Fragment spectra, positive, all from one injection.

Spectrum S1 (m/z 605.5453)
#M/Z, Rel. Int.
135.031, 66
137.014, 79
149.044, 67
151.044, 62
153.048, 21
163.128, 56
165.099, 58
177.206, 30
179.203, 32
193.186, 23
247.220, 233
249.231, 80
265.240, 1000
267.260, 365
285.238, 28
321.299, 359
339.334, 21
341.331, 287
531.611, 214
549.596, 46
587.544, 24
Best ion formula, uncertain: C39H73O4+. This scan alone may not settle the call. Eluted at 3222 s.

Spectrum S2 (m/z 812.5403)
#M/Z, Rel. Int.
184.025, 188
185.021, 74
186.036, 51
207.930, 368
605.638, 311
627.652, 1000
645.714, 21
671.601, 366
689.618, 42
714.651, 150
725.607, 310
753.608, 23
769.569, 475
Best ion formula, uncertain: C44H79NO10P+. This scan alone may not settle the call. Much of the strong signal is not assigned to this ion. Eluted at 3215 s.

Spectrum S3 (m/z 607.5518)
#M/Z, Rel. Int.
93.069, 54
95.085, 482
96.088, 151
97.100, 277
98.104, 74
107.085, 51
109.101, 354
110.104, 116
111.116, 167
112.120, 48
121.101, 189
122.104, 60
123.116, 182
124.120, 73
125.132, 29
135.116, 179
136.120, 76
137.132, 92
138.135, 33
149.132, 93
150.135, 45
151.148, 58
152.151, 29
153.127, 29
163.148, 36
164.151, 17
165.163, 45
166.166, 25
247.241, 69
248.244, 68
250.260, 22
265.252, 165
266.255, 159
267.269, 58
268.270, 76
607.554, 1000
Small ions: 165.163 C12H21+, 163.148 C12H19+, 153.127 C10H17O+, 151.148 C11H19+, 149.132 C11H17+, 137.132 C10H17+, 135.116 C10H15+, 125.132 C9H17+, 123.116 C9H15+, 121.101 C9H13+, 111.116 C8H15+, 109.101 C8H13+, 107.085 C8H11+, 97.100 C7H13+, 95.085 C7H11+, 93.069 C7H9+. Formula candidates: C41H71N2O+, score 0.18. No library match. Eluted at 3174 s.

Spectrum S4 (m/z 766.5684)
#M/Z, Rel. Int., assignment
184.039, 1000, C11H6NO2+
623.633, 58, 
624.639, 182, 
625.629, 688, 
Best ion formula, uncertain: C44H81NO7P+. Eluted at 3172 s.

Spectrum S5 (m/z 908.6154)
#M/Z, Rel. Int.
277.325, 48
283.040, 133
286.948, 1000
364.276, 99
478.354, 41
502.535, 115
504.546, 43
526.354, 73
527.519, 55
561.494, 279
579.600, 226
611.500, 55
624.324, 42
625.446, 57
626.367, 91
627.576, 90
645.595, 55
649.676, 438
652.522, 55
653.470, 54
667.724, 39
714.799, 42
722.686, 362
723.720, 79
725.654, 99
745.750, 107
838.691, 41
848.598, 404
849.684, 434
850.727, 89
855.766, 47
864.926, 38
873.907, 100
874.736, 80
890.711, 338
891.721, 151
Best ion formula, uncertain: C47H91NO13P+. This scan alone may not settle the call. Eluted at 3205 s.

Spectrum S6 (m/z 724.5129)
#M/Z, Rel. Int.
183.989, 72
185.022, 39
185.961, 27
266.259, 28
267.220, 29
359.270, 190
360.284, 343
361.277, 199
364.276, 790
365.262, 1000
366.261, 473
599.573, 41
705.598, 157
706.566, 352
Best ion formula, uncertain: C41H73NO7P+. What was isolated is the M+2 isotope of that ion. Eluted at 3200 s.

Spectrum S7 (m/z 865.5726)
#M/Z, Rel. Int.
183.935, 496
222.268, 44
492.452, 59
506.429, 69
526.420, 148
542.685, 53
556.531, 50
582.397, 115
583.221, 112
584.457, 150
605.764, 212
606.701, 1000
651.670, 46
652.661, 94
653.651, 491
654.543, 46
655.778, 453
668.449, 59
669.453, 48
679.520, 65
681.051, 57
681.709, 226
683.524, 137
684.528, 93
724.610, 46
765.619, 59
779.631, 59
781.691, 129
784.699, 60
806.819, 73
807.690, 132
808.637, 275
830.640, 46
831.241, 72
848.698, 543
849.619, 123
Best ion formula, uncertain: C45H86O13P+. Another ion of the same compound would help confirm this. Much of the strong signal is not assigned to this ion. Eluted at 3176 s.

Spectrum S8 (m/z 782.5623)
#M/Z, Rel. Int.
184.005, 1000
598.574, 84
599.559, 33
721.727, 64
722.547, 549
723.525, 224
Best ion formula, uncertain: C44H81NO8P+. Much of the strong signal is not assigned to this ion. Eluted at 3199 s.

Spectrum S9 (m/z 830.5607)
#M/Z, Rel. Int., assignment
146.981, 537, C2H5NaO4P+
184.073, 62, 
339.288, 28, 
515.252, 34, 
625.517, 232, 
626.520, 24, 
647.498, 1000, 
648.503, 100, 
771.491, 172, C43H73NaO8P+ (loss of C3H9N)
830.563, 45, C46H82NNaO8P+ (precursor)
C46H82NNaO8P+; most likely C46H82NO8P as [M+Na]+. No structure assigned. Class: Glycerophospholipids. Eluted at 3195 s.

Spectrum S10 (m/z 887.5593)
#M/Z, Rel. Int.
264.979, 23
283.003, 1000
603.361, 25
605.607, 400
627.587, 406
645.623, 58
Best ion formula, uncertain: C45H85NaO13P+. This scan alone may not settle the call. Eluted at 3186 s.

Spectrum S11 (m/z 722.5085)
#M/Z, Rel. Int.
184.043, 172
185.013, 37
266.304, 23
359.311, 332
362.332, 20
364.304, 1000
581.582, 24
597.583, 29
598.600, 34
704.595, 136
The ion is C41H73NO7P+. This scan alone may not settle the call. Eluted at 3193 s.

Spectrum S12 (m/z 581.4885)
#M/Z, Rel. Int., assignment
91.054, 156, C7H7+
93.069, 277, C7H9+
95.085, 435, C7H11+
97.064, 279, C6H9O+
97.101, 155, C7H13+
105.069, 105, C8H9+
107.085, 235, C8H11+
109.101, 292, C8H13+
111.116, 40, C8H15+
117.069, 127, C9H9+
119.085, 142, C9H11+
121.101, 355, C9H13+
123.116, 126, C9H15+
129.070, 47, C10H9+
131.085, 166, C10H11+
133.101, 94, C10H13+
135.116, 247, C10H15+
143.084, 43, C11H11+
145.101, 130, C11H13+
147.117, 46, C11H15+
149.132, 84, C11H17+
157.100, 40, 
159.117, 104, C12H15+
161.133, 43, C12H17+
171.118, 68, 
173.132, 63, C13H17+
185.134, 57, 
187.148, 34, 
199.149, 36, 
201.162, 63, C15H21+
279.267, 1000, C19H35O+
283.204, 104, C20H27O+
397.435, 36, 
489.438, 49, 
563.485, 42, 
581.489, 416, C39H65O3+ (precursor)
Best ion formula, uncertain: C39H65O3+. Eluted at 3205 s.

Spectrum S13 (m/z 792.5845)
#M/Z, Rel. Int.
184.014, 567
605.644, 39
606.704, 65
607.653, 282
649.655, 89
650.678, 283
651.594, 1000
Best ion formula, uncertain: C46H83NO7P+. This scan alone may not settle the call. Eluted at 3201 s.

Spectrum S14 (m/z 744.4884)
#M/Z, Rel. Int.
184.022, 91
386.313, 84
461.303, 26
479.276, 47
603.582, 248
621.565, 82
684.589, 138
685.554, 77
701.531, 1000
The ion is C41H72NNaO7P+. This scan alone may not settle the call. Much of the strong signal is not assigned to this ion. Eluted at 3209 s.

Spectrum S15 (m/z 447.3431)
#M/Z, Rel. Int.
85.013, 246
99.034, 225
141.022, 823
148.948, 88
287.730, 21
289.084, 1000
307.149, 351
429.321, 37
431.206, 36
Best ion formula, uncertain: C28H47O4+. This scan alone may not settle the call. Much of the strong signal is not assigned to this ion. Eluted at 3181 s.

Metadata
Sample origin: Homo sapiens
Acquired on: LTQ Orbitrap Velos
Material: Calu-3 2B4 cells
Time: 0 hours
Method: lipidomics, positive mode
Treatment: MERS-CoV expressing RFP infection
Study: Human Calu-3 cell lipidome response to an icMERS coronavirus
